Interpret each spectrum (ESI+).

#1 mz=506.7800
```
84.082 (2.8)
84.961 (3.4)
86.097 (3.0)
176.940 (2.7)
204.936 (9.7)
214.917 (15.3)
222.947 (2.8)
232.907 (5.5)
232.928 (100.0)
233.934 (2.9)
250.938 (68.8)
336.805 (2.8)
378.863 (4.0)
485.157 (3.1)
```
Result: Likely inorganic or metal-containing ion. Retention 473 s.

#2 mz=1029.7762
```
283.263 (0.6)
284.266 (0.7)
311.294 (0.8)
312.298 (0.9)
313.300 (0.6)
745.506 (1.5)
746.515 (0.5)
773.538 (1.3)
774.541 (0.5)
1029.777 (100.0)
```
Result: Tentatively CCCCCCCCCCCCCCCCCC(=O)OCCOCCOCCOCCOCCOCCOCCOCCOCCOCCOCCOC(=O)CCCCCCCCCCCCCCC or a related isomer (C56H110O14, [M+Na]+). Retention 455 s.
Ranked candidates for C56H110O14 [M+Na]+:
  CCCCCCCCCCCCCCCCCC(=O)OCCOCCOCCOCCOCCOCCOCCOCCOCCOCCOCCOC(=O)CCCCCCCCCCCCCCC (68%)
  not listed (32%)
Peaks:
  1029.777 C56H110NaO14+ (precursor)
  773.538 C40H78NaO12+
  745.506 C38H74NaO12+
  311.294 C20H39O2+
  283.263 C18H35O2+

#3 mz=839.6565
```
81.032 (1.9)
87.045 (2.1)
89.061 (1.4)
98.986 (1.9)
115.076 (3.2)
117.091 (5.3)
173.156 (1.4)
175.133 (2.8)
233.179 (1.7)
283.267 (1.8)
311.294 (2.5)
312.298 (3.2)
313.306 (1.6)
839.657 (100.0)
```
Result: Fragments with one fitting formula: 87.045 C4H7O2+. No formula scored well. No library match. Retention 438 s.

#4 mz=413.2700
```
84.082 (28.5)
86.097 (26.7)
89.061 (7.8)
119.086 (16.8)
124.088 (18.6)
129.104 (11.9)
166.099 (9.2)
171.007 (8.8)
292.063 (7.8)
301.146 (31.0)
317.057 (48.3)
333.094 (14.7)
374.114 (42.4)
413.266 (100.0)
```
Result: Fragments with one fitting formula: 119.086 C9H11+, 86.097 C5H12N+. Often a marker: 86.097 (leucine or isoleucine immonium); isomers are possible. No formula scored well. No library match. Retention 469 s.

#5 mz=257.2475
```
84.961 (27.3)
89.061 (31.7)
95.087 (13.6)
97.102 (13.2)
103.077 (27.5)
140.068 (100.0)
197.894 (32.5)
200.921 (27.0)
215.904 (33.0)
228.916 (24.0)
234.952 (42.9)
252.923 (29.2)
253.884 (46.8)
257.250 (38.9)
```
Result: Best ion formula, uncertain: C16H33O2+. Much of the strong signal is not assigned to this ion. Retention 501 s.

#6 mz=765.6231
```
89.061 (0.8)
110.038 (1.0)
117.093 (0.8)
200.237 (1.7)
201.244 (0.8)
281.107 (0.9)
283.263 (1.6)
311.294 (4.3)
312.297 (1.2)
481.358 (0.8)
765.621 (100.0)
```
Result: Best ion formula, uncertain: C44H86NaO8+. Another ion of the same compound would help confirm this. Retention 450 s.

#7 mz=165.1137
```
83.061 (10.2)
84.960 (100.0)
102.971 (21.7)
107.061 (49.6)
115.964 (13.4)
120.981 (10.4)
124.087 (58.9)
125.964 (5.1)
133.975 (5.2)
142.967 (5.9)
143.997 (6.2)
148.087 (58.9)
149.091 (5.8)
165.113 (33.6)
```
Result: Best ion formula, uncertain: C8H13N4+. Retention 466 s.
Peaks:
  165.113 C8H13N4+ (precursor)
  148.087 C8H10N3+ (loss of NH3)
  124.087 C6H10N3+ (loss of C2H3N)
  107.061 C6H7N2+ (loss of C2H6N2)
  83.061 C4H7N2+ (loss of C4H6N2)

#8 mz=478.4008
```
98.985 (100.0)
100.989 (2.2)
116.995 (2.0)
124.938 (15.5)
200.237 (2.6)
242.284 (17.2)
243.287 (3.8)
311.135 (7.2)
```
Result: Candidate ion formulas, none certain: C26H57NO4P+ 0.21. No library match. Retention 461 s.

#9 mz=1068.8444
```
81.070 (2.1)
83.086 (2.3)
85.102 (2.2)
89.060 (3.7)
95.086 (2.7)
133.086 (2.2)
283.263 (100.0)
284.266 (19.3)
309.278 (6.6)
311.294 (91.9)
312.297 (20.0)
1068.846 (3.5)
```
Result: [M+NH4]+ of C58H114O15; probably CCCCCCCCCCCCCCCCCC(=O)OCCOCCOCCOCCOCCOCCOCCOCCOCCOCCOCCOCCOC(=O)CCCCCCCCCCCCCCC or a near isomer. Retention 437 s.
Ranked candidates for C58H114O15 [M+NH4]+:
  CCCCCCCCCCCCCCCCCC(=O)OCCOCCOCCOCCOCCOCCOCCOCCOCCOCCOCCOCCOC(=O)CCCCCCCCCCCCCCC (74%)
  not listed (26%)
Peaks:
  1068.846 C58H118NO15+ (precursor)
  311.294 C20H39O2+
  309.278 C20H37O2+
  283.263 C18H35O2+

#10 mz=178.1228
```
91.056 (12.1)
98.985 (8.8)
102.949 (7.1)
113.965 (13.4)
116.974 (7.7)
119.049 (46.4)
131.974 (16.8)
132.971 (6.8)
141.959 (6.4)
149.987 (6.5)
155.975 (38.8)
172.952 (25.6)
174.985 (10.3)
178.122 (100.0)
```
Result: Best ion formula, uncertain: C11H16NO+. Retention 480 s.

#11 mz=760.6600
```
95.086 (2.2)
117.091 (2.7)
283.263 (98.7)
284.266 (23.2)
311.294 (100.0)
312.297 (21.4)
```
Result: [M+NH4]+ of C44H86O8; probably CCCCCCCCCCCCCCCCCC(=O)OCCOCCOCCOCCOCCOC(=O)CCCCCCCCCCCCCCC or a near isomer. Retention 452 s.
Ranked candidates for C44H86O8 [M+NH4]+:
  CCCCCCCCCCCCCCCCCC(=O)OCCOCCOCCOCCOCCOC(=O)CCCCCCCCCCCCCCC (78%)
  not listed (22%)
Peaks:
  311.294 C20H39O2+
  283.263 C18H35O2+

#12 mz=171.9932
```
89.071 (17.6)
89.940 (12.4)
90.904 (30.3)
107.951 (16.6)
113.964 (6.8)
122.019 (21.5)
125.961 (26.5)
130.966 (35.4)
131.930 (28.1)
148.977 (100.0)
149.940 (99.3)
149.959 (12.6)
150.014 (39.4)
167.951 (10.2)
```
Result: Likely inorganic or metal-containing ion. Retention 481 s.

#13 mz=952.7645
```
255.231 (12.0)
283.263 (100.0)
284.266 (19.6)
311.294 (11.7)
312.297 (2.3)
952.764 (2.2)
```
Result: Likely formula C52H102O13 ([M+NH4]+, ion C52H106NO13+). Retention 452 s.
Ranked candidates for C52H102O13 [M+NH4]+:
  CCCCCCCCCCCCCCCC(=O)OCCOCCOCCOCCOCCOCCOCCOCCOCCOCCOC(=O)CCCCCCCCCCCCCCC (45%)
  CCCCCCCCCCCCCCCCCC(=O)OCCOCCOCCOCCOCCOCCOCCOCCOCCOCCOC(=O)CCCCCCCCCCCCC (in silico) (6%)
  not listed (49%)
Peaks:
  952.764 C52H106NO13+ (precursor)
  311.294 C20H39O2+
  283.263 C18H35O2+
  255.231 C16H31O2+

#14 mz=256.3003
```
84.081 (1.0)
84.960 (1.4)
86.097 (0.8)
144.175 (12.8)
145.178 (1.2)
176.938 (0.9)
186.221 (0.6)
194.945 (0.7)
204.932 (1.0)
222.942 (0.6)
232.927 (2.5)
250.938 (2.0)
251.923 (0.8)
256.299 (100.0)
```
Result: Candidate ion formulas, none certain: C17H38N+ 0.59. If C17H38N+: fragments: 186.221 C12H28N+, 144.175 C9H22N+, 86.097 C5H12N+. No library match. Retention 468 s.

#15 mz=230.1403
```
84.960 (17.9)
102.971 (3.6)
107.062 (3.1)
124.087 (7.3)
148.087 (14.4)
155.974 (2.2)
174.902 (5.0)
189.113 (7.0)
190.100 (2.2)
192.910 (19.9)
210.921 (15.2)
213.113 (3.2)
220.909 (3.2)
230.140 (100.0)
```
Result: Best ion formula, uncertain: C12H16N5+. Retention 468 s.

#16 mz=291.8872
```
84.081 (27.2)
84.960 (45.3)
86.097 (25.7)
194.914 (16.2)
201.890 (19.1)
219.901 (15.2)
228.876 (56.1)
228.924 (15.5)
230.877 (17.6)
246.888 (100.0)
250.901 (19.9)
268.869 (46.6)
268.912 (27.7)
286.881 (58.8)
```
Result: Likely inorganic or metal-containing ion. Retention 472 s.

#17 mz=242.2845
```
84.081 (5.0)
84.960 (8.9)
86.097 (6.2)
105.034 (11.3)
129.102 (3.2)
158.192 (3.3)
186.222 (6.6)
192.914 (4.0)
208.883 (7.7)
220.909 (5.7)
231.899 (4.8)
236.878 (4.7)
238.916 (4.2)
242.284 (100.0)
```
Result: Best ion formula, uncertain: C16H36N+. Retention 471 s.

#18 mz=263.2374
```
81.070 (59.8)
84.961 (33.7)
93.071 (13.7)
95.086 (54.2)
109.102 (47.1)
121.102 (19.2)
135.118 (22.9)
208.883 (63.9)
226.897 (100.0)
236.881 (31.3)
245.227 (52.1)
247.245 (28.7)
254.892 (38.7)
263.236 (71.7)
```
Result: The ion is C18H31O+. This scan alone may not settle the call. Retention 492 s.

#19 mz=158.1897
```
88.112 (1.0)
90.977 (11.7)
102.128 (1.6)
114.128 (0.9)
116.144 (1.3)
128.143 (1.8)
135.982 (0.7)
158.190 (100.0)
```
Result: Best ion formula, uncertain: C10H24N+. This scan alone may not settle the call. Retention 462 s.

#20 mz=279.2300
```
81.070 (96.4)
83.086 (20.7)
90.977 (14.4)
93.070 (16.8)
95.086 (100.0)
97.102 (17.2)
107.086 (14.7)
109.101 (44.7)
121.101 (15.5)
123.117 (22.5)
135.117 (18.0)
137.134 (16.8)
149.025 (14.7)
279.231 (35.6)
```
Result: Probably FA 18:3, C18H30O2, as [M+H]+. Retention 465 s.
Peaks:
  279.231 C18H31O2+ (precursor)
  135.117 C10H15+ (loss of C8H16O2)
  123.117 C9H15+ (loss of C9H16O2)
  121.101 C9H13+ (loss of C9H18O2)
  109.101 C8H13+ (loss of C10H18O2)
  107.086 C8H11+ (loss of C10H20O2)
  97.102 C7H13+ (loss of C11H18O2)
  95.086 C7H11+ (loss of C11H20O2)
  93.070 C7H9+ (loss of C11H22O2)
  83.086 C6H11+ (loss of C12H20O2)
  81.070 C6H9+ (loss of C12H22O2)

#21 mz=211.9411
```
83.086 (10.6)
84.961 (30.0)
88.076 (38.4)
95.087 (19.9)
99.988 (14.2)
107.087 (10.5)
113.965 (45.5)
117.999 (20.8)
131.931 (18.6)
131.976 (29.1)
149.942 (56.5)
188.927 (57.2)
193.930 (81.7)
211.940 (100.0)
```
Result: Likely inorganic or metal-containing ion. Retention 484 s.

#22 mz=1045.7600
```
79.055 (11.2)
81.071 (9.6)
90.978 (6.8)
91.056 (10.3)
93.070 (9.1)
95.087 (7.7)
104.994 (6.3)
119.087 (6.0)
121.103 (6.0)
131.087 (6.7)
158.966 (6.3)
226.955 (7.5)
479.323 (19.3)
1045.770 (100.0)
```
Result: Fragments with one fitting formula: 93.070 C7H9+, 81.071 C6H9+, 79.055 C6H7+. No formula scored well. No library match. Retention 462 s.

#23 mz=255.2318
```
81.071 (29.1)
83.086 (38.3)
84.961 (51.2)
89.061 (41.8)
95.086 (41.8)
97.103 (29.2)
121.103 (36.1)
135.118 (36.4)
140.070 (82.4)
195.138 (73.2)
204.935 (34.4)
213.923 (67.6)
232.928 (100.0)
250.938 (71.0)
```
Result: The ion is C16H31O2+. This scan alone may not settle the call. Much of the strong signal is not assigned to this ion. Retention 489 s.

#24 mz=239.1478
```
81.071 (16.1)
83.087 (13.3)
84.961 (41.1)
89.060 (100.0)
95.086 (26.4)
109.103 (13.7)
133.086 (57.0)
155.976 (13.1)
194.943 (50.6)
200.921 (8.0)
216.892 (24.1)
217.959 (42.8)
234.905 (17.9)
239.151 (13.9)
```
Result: [M+H]+ of C10H22O6; probably pentaethylene glycol, OCCOCCOCCOCCOCCO or a near isomer. Retention 487 s.

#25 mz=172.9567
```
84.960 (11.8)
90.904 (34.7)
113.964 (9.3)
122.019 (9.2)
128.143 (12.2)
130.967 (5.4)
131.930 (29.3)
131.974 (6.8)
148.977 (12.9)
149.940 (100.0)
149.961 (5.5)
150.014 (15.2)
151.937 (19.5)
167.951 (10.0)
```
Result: Likely inorganic or metal-containing ion. Retention 468 s.

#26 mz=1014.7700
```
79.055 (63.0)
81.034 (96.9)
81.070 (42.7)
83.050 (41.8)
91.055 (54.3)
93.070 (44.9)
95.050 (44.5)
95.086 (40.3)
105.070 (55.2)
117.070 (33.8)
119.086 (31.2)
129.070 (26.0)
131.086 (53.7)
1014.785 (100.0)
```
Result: Fragments with one fitting formula: 131.086 C10H11+, 129.070 C10H9+, 119.086 C9H11+, 117.070 C9H9+, 105.070 C8H9+, 95.086 C7H11+, 95.050 C6H7O+, 93.070 C7H9+, 91.055 C7H7+, 83.050 C5H7O+, 81.070 C6H9+, 81.034 C5H5O+, 79.055 C6H7+. Often a marker: 91.055 (benzyl or tropylium); isomers are possible. No formula scored well. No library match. Retention 465 s.

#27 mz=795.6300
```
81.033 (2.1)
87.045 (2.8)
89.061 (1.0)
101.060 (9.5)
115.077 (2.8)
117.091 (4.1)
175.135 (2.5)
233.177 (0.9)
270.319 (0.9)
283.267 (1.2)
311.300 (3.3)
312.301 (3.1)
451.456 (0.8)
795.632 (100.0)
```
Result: Fragments with one fitting formula: 117.091 C6H13O2+, 101.060 C5H9O2+. No formula scored well. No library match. Retention 454 s.

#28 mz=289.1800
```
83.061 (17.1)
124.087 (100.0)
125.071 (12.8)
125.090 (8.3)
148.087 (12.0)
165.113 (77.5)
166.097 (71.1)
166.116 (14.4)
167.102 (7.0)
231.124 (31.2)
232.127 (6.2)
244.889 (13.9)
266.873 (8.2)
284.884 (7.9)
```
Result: Fragments with one fitting formula: 124.087 C6H10N3+, 83.061 C4H7N2+. Candidate ion formulas, none certain: C11H25N6OS+ 0.10. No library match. Retention 467 s.

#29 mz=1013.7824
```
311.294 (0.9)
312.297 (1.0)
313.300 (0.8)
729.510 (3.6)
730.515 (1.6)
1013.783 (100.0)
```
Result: Best ion formula, uncertain: C56H110NaO13+. Retention 459 s.
Ranked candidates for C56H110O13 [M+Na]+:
  CCCCCCCCCCCCCCCCCC(=O)OCCOCCOCCOCCOCCOCCOCCOCCOCCOCCOC(=O)CCCCCCCCCCCCCCCCC (46%)
  not listed (54%)
Peaks:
  1013.783 C56H110NaO13+ (precursor)
  729.510 C38H74NaO11+
  311.294 C20H39O2+

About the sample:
Species: Homo sapiens
MS platform: Q Exactive
Preparation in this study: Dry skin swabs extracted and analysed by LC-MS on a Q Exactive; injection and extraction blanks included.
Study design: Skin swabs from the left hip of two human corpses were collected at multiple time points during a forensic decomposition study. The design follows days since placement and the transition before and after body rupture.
Sample: clinical group: post rupture; material: skin swab, left hip (dry swab); time: 16 days since placement
Study: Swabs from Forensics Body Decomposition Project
